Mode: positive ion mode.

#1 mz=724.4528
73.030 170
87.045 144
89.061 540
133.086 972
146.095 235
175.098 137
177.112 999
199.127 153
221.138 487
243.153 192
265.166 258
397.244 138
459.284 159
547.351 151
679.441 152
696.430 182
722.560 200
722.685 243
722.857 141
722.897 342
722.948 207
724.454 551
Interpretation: Small ions: 133.086 C6H13O3+. Possible markers: 133.086 (polyethylene glycol unit). tR 0.3 min.

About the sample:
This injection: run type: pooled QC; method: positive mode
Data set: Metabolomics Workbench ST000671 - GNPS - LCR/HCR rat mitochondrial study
Tags: Metabolomics Workbench, ST000671, MS analysis
Accession: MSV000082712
